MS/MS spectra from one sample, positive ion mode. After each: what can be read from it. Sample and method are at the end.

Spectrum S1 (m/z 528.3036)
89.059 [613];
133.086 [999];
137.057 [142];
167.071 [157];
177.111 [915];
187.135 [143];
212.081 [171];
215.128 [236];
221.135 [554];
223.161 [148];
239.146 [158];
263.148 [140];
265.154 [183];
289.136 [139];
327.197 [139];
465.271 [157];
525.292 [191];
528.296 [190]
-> Fragments with one fitting formula: 89.059 C4H9O2+. Commonly read as 89.059 (polyethylene glycol unit), though other structures fit. No formula scored well. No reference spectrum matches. tR 3.8 min.

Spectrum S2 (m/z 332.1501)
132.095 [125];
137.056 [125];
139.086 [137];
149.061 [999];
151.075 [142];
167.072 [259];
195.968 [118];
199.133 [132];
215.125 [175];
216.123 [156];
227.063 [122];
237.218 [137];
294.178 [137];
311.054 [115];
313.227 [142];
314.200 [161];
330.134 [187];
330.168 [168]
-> Best ion formula, uncertain: C18H22NO5+. A better scan would help confirm this. tR 3.9 min.

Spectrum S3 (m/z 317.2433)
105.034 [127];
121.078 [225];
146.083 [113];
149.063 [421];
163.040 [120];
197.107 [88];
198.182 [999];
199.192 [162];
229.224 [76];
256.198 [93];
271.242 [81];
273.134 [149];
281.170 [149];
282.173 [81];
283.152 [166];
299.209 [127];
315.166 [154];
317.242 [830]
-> Best ion formula, uncertain: C16H33N2O4+. A better scan would help confirm this. tR 3.9 min.

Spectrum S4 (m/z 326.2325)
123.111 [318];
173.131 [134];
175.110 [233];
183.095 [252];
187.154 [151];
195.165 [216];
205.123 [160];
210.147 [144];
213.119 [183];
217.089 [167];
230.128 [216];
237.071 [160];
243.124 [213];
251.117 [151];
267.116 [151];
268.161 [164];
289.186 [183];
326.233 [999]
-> Best ion formula, uncertain: C18H32NO4+. Some main peaks are unassigned, so the spectrum may be mixed. tR 3.7 min.

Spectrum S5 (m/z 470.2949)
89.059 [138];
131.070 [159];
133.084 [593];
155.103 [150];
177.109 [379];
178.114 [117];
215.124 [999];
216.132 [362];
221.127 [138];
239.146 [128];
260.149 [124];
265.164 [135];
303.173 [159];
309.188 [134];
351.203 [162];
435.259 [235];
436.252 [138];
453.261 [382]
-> Best ion formula, uncertain: C21H44NO10+. Another ion of the same compound would help confirm this. Some main peaks are unassigned, so the spectrum may be mixed. tR 3.7 min.

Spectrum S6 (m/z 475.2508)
87.041 [203];
89.059 [337] C4H9O2+;
90.065 [134];
91.057 [110];
102.072 [186];
121.038 [107];
133.086 [999] C6H13O3+;
134.091 [142];
175.096 [132] C8H15O4+;
177.112 [550] C8H17O4+;
213.118 [120];
221.135 [132];
247.099 [111];
265.169 [161];
283.173 [118] C12H27O7+ (loss of C9H13NaO3);
285.178 [193];
460.209 [118];
475.248 [703] precursor
-> Likely formula C21H40O10 ([M+Na]+, ion C21H40NaO10+). Another ion of the same compound would help confirm this. Confidence 0.77. tR 3.8 min.

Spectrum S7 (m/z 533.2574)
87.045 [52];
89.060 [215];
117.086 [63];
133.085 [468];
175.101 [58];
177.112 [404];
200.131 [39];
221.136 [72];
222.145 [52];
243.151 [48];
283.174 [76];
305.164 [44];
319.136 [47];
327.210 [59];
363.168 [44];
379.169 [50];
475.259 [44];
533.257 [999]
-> Fragments with one fitting formula: 89.060 C4H9O2+, 87.045 C4H7O2+. Commonly read as 89.060 (polyethylene glycol unit), though other structures fit. No formula scored well. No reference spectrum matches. tR 3.8 min.

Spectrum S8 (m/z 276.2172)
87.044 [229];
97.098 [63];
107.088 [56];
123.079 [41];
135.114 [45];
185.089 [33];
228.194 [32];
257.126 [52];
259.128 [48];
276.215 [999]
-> Fragments with one fitting formula: 87.044 C4H7O2+. Formula candidates: C14H30NO4+ 0.10. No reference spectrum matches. tR 3.8 min.

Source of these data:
Source: Homo sapiens
Instrument: maXis
Preparation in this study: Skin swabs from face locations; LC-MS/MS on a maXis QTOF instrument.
Material: facial skin swab
Treatment: Colgate facial cleanser
Time: day 1, 8 hours after first use
Project: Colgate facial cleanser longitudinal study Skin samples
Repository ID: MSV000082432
